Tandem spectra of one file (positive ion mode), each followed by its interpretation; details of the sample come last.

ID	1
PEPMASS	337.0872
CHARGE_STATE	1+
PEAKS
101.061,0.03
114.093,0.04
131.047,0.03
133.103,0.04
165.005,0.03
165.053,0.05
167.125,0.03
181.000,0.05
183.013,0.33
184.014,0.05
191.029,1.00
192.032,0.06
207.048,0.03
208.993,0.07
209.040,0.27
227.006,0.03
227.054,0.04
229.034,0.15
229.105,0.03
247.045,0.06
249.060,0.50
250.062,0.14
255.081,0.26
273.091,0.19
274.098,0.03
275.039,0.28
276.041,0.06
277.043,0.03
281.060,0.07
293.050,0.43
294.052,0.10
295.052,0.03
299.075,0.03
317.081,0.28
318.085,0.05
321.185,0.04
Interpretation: Mass differences fit HF to 317.081, C6H10O4 to 191.029. No formula scored well. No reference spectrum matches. Retention 0.9 min.

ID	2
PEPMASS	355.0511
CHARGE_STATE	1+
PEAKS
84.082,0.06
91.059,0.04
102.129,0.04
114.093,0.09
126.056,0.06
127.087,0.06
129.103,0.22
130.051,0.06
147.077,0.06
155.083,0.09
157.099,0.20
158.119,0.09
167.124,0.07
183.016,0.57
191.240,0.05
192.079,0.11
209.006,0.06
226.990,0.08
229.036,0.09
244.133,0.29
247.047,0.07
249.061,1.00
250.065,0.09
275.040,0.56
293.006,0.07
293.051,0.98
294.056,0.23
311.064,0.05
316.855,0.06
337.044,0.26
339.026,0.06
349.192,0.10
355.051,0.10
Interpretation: Fragments with one fitting formula: 129.103 C6H13N2O+, 126.056 C6H8NO2+, 114.093 C6H12NO+, 84.082 C5H10N+. Formula candidates: C15H16ClN2O4S+ (score 0.16, explains 88%). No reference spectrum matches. Retention 0.8 min.

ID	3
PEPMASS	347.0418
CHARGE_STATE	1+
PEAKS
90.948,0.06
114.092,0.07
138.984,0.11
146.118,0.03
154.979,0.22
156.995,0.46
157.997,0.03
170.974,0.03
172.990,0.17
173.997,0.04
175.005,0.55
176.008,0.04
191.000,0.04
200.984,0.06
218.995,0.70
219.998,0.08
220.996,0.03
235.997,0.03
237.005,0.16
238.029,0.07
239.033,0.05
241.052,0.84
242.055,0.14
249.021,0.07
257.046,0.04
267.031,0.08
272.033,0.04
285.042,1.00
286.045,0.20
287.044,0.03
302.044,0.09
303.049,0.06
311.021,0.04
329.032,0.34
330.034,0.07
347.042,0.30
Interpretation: Reads as metal adduct ion. Estimated probability 0.59. Retention 0.7 min.

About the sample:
Organism or sample type: Homo sapiens
Instrument: Q Exactive
Study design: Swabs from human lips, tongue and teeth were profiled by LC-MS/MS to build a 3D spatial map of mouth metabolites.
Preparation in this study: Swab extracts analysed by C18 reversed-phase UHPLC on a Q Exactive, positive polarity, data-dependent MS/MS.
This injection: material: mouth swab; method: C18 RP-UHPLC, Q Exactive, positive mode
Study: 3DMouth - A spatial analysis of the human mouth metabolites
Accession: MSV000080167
